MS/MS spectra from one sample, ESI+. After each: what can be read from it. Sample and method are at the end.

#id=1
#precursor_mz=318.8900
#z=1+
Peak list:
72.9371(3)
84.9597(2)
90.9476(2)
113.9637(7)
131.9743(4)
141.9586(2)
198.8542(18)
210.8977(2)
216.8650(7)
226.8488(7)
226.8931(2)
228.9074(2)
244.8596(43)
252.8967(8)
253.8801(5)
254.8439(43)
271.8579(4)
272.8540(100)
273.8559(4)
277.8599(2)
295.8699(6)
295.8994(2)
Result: Likely inorganic or metal-containing ion. RT = 722 s

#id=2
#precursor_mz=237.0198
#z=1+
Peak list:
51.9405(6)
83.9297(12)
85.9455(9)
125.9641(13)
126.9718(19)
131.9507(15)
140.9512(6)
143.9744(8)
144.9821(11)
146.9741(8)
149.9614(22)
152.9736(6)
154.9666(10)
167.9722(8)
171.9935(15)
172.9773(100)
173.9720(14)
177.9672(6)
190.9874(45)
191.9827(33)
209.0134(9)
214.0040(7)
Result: Likely inorganic or metal-containing ion. RT = 723 s

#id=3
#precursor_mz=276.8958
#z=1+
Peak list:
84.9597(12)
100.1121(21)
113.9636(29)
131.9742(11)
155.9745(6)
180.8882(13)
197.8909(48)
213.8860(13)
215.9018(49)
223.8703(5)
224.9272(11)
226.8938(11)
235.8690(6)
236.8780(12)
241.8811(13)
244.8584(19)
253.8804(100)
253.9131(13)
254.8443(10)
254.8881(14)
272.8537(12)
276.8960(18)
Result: Likely inorganic or metal-containing ion. RT = 726 s

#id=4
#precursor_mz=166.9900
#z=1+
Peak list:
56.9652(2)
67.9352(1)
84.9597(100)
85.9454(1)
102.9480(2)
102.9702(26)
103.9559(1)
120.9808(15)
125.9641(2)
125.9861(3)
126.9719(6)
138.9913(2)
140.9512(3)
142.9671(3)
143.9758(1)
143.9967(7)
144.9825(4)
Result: Likely inorganic or metal-containing ion. RT = 726 s

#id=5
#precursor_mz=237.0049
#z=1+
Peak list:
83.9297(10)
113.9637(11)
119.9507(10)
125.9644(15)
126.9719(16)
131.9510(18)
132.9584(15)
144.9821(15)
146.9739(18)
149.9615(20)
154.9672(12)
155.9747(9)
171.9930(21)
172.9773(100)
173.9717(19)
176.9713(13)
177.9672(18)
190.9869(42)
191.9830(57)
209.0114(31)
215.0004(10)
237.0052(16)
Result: Likely inorganic or metal-containing ion. RT = 727 s

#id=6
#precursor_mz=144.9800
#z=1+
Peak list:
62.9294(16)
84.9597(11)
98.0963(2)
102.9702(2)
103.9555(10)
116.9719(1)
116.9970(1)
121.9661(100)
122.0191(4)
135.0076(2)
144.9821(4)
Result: Likely inorganic or metal-containing ion. RT = 728 s

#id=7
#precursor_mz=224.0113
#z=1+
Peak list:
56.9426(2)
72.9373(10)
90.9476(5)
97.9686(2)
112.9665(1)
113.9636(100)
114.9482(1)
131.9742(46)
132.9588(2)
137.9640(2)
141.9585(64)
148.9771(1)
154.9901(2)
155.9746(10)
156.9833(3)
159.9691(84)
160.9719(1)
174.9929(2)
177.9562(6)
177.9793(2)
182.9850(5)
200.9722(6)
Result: Likely inorganic or metal-containing ion. RT = 729 s

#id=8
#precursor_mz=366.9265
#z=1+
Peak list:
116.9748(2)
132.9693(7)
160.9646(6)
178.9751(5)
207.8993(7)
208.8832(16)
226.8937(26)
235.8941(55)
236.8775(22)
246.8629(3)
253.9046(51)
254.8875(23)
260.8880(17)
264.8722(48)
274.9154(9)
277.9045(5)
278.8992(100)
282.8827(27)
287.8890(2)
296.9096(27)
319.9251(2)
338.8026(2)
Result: Likely inorganic or metal-containing ion. RT = 729 s

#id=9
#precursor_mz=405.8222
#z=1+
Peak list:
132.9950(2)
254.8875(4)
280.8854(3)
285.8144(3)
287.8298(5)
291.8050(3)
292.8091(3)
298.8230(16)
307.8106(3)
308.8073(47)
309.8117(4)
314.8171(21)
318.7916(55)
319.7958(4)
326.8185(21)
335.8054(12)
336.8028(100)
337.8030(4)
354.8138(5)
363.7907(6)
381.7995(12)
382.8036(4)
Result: Likely inorganic or metal-containing ion. RT = 729 s

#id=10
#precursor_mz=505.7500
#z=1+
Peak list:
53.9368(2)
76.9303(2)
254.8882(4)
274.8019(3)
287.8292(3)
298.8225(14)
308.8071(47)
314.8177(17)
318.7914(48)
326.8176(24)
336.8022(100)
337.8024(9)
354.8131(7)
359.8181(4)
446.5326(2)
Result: Likely inorganic or metal-containing ion. RT = 730 s

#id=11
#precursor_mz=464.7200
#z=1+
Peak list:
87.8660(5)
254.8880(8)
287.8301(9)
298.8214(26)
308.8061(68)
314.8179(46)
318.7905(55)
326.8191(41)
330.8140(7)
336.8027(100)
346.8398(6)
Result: Likely inorganic or metal-containing ion. RT = 731 s

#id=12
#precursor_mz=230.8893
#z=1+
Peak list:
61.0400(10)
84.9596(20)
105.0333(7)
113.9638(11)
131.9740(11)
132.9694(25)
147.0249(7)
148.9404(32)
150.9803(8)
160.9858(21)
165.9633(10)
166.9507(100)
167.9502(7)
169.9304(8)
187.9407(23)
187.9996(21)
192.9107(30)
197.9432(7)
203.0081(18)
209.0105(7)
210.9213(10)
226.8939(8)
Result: Likely inorganic or metal-containing ion. RT = 735 s

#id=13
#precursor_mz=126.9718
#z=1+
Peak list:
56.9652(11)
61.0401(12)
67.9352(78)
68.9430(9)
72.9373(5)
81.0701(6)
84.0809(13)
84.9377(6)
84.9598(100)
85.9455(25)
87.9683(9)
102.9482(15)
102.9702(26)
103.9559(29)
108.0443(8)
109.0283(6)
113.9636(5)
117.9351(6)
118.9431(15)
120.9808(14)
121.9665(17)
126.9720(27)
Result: Likely inorganic or metal-containing ion. RT = 737 s

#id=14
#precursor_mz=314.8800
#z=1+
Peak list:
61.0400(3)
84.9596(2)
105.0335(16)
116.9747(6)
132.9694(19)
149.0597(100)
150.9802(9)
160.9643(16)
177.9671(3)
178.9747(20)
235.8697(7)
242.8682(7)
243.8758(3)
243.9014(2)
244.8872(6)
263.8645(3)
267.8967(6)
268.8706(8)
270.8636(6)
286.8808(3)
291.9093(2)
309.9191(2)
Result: Likely inorganic or metal-containing ion. RT = 738 s

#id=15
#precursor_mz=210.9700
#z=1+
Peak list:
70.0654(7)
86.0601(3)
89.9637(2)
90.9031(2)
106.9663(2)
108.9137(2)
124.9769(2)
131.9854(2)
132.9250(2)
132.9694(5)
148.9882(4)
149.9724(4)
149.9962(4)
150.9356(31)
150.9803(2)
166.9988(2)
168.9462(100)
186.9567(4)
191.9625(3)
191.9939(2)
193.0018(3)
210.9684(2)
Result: Likely inorganic or metal-containing ion. RT = 738 s

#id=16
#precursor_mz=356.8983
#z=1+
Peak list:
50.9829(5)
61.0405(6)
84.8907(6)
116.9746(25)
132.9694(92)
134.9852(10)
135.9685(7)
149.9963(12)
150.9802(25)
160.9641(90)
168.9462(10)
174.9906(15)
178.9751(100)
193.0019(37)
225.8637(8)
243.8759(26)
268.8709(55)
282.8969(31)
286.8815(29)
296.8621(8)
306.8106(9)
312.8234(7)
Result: Likely inorganic or metal-containing ion. RT = 739 s

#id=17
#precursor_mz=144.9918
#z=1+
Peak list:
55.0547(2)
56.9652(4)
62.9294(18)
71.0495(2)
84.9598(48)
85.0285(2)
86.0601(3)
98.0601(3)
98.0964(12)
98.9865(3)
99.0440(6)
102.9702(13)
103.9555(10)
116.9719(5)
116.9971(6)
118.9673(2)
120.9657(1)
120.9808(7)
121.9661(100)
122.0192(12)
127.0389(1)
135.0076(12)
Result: Unassigned. RT = 739 s

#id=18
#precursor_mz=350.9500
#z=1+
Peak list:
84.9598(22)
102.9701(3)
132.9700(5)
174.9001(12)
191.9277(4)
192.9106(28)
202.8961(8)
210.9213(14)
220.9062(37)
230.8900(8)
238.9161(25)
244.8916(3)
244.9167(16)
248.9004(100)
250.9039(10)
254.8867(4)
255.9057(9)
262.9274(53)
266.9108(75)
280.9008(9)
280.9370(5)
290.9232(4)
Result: Likely inorganic or metal-containing ion. RT = 740 s

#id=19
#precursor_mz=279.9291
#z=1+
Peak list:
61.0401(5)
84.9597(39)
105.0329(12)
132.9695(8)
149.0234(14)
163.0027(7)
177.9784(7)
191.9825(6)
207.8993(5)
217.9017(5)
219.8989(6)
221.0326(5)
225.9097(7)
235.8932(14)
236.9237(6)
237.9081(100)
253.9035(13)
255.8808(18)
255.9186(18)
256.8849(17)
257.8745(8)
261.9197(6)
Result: Likely inorganic or metal-containing ion. RT = 741 s

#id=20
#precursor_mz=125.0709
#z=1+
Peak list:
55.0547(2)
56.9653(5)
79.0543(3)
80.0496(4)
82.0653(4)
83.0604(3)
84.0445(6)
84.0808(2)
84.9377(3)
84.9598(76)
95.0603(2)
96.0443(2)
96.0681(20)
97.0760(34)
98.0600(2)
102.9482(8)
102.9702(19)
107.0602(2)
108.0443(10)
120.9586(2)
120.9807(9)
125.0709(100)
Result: Likely formula C6H8N2O ([M+H]+, ion C6H9N2O+). RT = 744 s

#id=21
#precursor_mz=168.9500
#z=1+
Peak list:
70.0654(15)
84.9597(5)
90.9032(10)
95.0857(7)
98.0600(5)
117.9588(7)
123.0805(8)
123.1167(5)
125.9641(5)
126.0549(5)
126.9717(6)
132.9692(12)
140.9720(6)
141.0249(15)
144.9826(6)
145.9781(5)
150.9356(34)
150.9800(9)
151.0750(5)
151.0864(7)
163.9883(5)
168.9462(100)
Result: Likely inorganic or metal-containing ion. RT = 746 s

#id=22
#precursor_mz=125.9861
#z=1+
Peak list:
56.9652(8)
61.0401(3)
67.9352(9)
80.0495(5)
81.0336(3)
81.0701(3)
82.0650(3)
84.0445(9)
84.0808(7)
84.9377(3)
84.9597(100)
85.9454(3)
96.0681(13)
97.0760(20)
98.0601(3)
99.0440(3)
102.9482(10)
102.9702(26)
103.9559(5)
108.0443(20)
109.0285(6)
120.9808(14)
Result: No annotation. RT = 747 s

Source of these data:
Organism or sample type: Homo sapiens
Instrument: Q Exactive
Preparation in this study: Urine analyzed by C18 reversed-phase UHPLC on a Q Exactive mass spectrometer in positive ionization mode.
Clinical group: healthy
Method: C18 RP-UHPLC positive mode, Q Exactive
Material: urine
Project: SEED Grants - - Urine
